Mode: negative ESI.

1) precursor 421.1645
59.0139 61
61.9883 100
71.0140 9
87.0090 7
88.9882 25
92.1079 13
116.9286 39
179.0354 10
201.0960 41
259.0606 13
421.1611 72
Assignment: Ranked ion formulas (unconfirmed): C17H29N2O8S- 0.51. Assuming C17H29N2O8S-: peaks explained: 201.0960 C10H17O2S-, 179.0354 C9H7O4-, 88.9882 C2HO4-, 87.0090 C3H3O3-, 71.0140 C3H3O2-, 59.0139 C2H3O2-. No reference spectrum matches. CE 27.5.

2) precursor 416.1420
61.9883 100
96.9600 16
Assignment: Ranked ion formulas (unconfirmed): C15H30NO8S2- 0.12. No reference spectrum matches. CE 27.5.

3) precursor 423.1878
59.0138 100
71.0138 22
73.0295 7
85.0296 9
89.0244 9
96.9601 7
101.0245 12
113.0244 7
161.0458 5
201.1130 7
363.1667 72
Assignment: Tentative composition C18H31O11-. Estimated probability 0.70. CE 27.5.
Peaks: 59.0138 C2H3O2-; 71.0138 C3H3O2-; 73.0295 C3H5O2-; 85.0296 C4H5O2-; 89.0244 C3H5O3-; 101.0245 C4H5O3-; 113.0244 C5H5O3-; 161.0458 C6H9O5-; 201.1130 C10H17O4-; 363.1667 C16H27O9- (C2H4O2 lost)

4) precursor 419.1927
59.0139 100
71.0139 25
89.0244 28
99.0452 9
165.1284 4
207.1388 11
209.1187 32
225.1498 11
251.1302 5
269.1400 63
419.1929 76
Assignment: Reads as metal adduct ion. Estimated probability 0.53. CE 27.5.

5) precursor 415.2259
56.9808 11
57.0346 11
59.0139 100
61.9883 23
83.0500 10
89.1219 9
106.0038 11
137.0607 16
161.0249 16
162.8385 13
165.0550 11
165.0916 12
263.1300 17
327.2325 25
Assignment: Small ions: 83.0500 C5H7O-, 59.0139 C2H3O2-, 57.0346 C3H5O-. No confident formula. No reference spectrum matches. CE 27.5.

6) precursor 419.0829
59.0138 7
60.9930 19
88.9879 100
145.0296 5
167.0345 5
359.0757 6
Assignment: Tentative composition C16H19O13-. Estimated probability 0.58. CE 27.5.
Peaks: 59.0138 C2H3O2-; 60.9930 CHO3-; 88.9879 C2HO4-; 145.0296 C9H5O2-; 167.0345 C8H7O4-

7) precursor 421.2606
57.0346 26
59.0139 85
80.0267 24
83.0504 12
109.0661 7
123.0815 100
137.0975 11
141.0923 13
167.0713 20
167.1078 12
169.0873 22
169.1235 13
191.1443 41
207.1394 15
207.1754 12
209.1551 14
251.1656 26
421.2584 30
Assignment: Tentative composition C24H37O6-. Estimated probability 0.83. CE 27.5.
Peaks: 57.0346 C3H5O-; 59.0139 C2H3O2-; 80.0267 C5H4O-•; 83.0504 C5H7O-; 109.0661 C7H9O-; 123.0815 C8H11O-; 137.0975 C9H13O-; 141.0923 C8H13O2-; 167.0713 C9H11O3-; 167.1078 C10H15O2-; 169.0873 C9H13O3-; 169.1235 C10H17O2-; 191.1443 C13H19O-; 207.1394 C13H19O2-; 207.1754 C14H23O-; 209.1551 C13H21O2-; 251.1656 C15H23O3-; 421.2584 C24H37O6- (precursor)

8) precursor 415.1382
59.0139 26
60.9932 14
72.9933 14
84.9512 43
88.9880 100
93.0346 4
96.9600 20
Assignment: Small ions: 72.9933 C2HO3-, 59.0139 C2H3O2-. No confident formula. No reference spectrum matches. CE 27.5.

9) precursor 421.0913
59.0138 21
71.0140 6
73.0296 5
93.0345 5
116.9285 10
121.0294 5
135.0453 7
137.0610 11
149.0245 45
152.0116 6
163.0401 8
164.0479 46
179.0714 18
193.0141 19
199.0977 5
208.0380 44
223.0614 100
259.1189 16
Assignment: Tentatively Sinapic acid O-glucoside, COc1cc(C=CC(=O)O)cc(OC)c1OC1OC(CO)C(O)C(O)C1O or a related isomer (C17H22O10, [M+Cl]-). Estimated probability 0.50. CE 27.5.
Peaks: 59.0138 C2H3O2-; 71.0140 C3H3O2-; 73.0296 C3H5O2-; 93.0345 C6H5O-; 121.0294 C7H5O2-; 135.0453 C8H7O2-; 137.0610 C8H9O2-; 149.0245 C8H5O3-; 163.0401 C9H7O3-; 164.0479 C9H8O3-•; 179.0714 C10H11O3-; 193.0141 C9H5O5-; 199.0977 C10H15O4-; 208.0380 C10H8O5-•; 223.0614 C11H11O5-; 259.1189 C12H19O6-

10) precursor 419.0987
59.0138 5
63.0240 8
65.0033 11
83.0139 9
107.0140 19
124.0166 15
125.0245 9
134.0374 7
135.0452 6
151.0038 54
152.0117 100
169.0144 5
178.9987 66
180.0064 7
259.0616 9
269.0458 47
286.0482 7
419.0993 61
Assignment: Tentatively Tetrahydoxy-flavanone pentoside, O=C1c2c(O)cc(O)cc2OC(c2ccc(O)cc2)C1OC1OCC(O)C(O)C1O or a related isomer (C20H20O10, [M-H]-). Class: Flavonoids. Estimated probability 0.52. CE 27.5.
Peaks: 59.0138 C2H3O2-; 63.0240 C5H3-; 65.0033 C4HO-; 83.0139 C4H3O2-; 124.0166 C6H4O3-•; 125.0245 C6H5O3-; 135.0452 C8H7O2-; 152.0117 C7H4O4-•; 169.0144 C7H5O5-; 259.0616 C14H11O5-; 269.0458 C15H9O5-; 419.0993 C20H19O10- (precursor)

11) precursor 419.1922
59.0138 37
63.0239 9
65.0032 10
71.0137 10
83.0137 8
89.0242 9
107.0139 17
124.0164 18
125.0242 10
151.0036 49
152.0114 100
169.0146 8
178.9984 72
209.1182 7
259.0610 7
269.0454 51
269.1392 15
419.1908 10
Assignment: Tentative composition C19H31O10-. Estimated probability 0.59. CE 27.5.
Peaks: 59.0138 C2H3O2-; 63.0239 C5H3-; 65.0032 C4HO-; 71.0137 C3H3O2-; 83.0137 C4H3O2-; 89.0242 C3H5O3-; 124.0164 C6H4O3-•; 125.0242 C6H5O3-; 152.0114 C7H4O4-•; 169.0146 C7H5O5-; 209.1182 C12H17O3-; 269.1392 C14H21O5-; 419.1908 C19H31O10- (precursor)

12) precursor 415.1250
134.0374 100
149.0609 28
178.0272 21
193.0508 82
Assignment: Tentatively COc1cc(C=CC(=O)O)ccc1OC1OC(CO)C(O)C(O)C1O or a related isomer (C16H20O9, [M+CH3COO]-). Class: Organooxygen compounds. Estimated probability 0.51. CE 27.5.
Ranked candidates for C16H20O9 [M+CH3COO]-: COc1cc(C=CC(=O)O)ccc1OC1OC(CO)C(O)C(O)C1O, p=0.13; COc1ccc(C=CC(=O)O)cc1OC1OC(CO)C(O)C(O)C1O, p=0.03; none of these, p=0.84
Peaks: 134.0374 C8H6O2-•; 149.0609 C9H9O2-; 178.0272 C9H6O4-•; 193.0508 C10H9O4-

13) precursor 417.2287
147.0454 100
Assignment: Likely formula C24H34O6 ([M-H]-, ion C24H33O6-). Class: Prenol lipids. Estimated probability 0.78. CE 27.5.
Ranked candidates for C24H34O6 [M-H]-: CC(C)C1CC(O)C2(C)C(O)CCC(O)(COC(=O)C=Cc3ccccc3)C2C1O, p=0.26; none of these, p=0.74
Peaks: 147.0454 C9H7O2-

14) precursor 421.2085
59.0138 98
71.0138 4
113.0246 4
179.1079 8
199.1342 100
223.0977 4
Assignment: Likely formula C17H30O8 ([M+CH3COO]-, ion C19H33O10-). Class: Fatty Acyls. Estimated probability 0.73. CE 27.5.
Peaks: 59.0138 C2H3O2-; 71.0138 C3H3O2-; 113.0246 C5H5O3-; 179.1079 C11H15O2-; 199.1342 C11H19O3-; 223.0977 C12H15O4-

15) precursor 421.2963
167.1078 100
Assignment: Tentative composition C25H41O5-. Estimated probability 0.89. CE 27.5.
Peaks: 167.1078 C10H15O2-

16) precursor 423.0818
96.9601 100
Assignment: Tentative composition C12H23O14S-. Estimated probability 0.54. CE 27.5.
Ranked candidates for C12H24O14S [M-H]-: O=S(=O)(O)OCC(O)C(OC1OC(CO)C(O)C(O)C1O)C(O)C(O)CO (in silico), p=0.10; none of these, p=0.90
Peaks: 96.9601 HO4S-

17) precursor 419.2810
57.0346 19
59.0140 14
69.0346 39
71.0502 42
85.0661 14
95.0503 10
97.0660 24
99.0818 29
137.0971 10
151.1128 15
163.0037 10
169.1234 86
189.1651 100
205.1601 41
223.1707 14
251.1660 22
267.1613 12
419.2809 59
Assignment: Likely formula C25H40O5 ([M-H]-, ion C25H39O5-). Estimated probability 0.88. CE 27.5.
Peaks: 57.0346 C3H5O-; 59.0140 C2H3O2-; 69.0346 C4H5O-; 71.0502 C4H7O-; 85.0661 C5H9O-; 95.0503 C6H7O-; 97.0660 C6H9O-; 99.0818 C6H11O-; 137.0971 C9H13O-; 151.1128 C10H15O-; 169.1234 C10H17O2-; 189.1651 C14H21-; 205.1601 C14H21O-; 223.1707 C14H23O2-; 251.1660 C15H23O3-; 267.1613 C15H23O4-; 419.2809 C25H39O5- (precursor)

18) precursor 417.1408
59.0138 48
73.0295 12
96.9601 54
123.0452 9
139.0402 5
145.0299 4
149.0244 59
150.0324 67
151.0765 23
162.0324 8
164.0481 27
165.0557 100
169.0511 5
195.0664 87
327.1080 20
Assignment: Tentative composition C18H25O11-. Estimated probability 0.83. CE 27.5.
Ranked candidates for C16H22O9 [M+CH3COO]-: COc1cc(C(=O)CCO)ccc1OC1OC(CO)C(O)C(O)C1O, p=0.30; none of these, p=0.70
Peaks: 59.0138 C2H3O2-; 73.0295 C3H5O2-; 123.0452 C7H7O2-; 139.0402 C7H7O3-; 145.0299 C9H5O2-; 149.0244 C8H5O3-; 150.0324 C8H6O3-•; 151.0765 C9H11O2-; 164.0481 C9H8O3-•; 165.0557 C9H9O3-; 169.0511 C8H9O4-; 195.0664 C10H11O4-; 327.1080 C15H19O8- (C3H6O3 lost)

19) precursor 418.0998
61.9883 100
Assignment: No confident formula. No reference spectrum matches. CE 27.5.

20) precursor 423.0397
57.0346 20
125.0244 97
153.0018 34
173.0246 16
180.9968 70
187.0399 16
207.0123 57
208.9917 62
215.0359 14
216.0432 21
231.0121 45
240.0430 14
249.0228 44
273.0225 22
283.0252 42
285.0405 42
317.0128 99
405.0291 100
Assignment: Precursor loses H2O to 405.0291. Ranked ion formulas (unconfirmed): C18H15O10S- 0.55. The first would be C18H16O10S as [M-H]-. Assuming C18H15O10S-: fragments: 405.0291 C18H13O9S-, 317.0128 C15H9O6S-, 285.0405 C15H9O6-, 273.0225 C14H9O4S-, 249.0228 C12H9O4S-, 231.0121 C12H7O3S-, 215.0359 C12H7O4-, 208.9917 C9H5O4S-, 207.0123 C10H7O3S-, 187.0399 C11H7O3-, 180.9968 C8H5O3S-, 153.0018 C7H5O2S-, 125.0244 C6H5O3-, 57.0346 C3H5O-. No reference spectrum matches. CE 27.5.

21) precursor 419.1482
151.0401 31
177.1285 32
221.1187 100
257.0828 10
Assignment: Ranked ion formulas (unconfirmed): C18H28O9P- 0.70. The first would be C18H29O9P as [M-H]-. Assuming C18H28O9P-: fragment formulas: 257.0828 C15H13O4-, 221.1187 C13H17O3-, 177.1285 C12H17O-, 151.0401 C8H7O3-. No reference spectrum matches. CE 27.5.

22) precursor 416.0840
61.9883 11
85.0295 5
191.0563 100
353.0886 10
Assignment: Tentative composition C16H18NO12-. Estimated probability 0.78. CE 27.5.
Peaks: 85.0295 C4H5O2-; 191.0563 C7H11O6-

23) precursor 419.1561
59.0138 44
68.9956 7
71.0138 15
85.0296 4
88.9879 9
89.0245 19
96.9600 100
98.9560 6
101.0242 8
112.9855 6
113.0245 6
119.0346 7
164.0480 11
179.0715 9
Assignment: Small ions: 113.0245 C5H5O3-, 101.0242 C4H5O3-, 89.0245 C3H5O3-, 71.0138 C3H3O2-, 59.0138 C2H3O2-. No confident formula. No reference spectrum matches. CE 27.5.

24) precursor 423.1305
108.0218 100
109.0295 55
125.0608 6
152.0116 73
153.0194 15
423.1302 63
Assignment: Ranked ion formulas (unconfirmed): C20H23O10- 0.58. The first would be C20H24O10 as [M-H]-. Assuming C20H23O10-: assigned ions: 153.0194 C7H5O4-, 125.0608 C7H9O2-, 109.0295 C6H5O2-. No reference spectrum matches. CE 27.5.

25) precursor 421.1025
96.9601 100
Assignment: Ranked ion formulas (unconfirmed): C13H25O13S- 0.12. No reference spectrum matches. CE 27.5.

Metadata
Study organism: Illicium henryi
Mass spectrometer: Q Exactive
Dataset: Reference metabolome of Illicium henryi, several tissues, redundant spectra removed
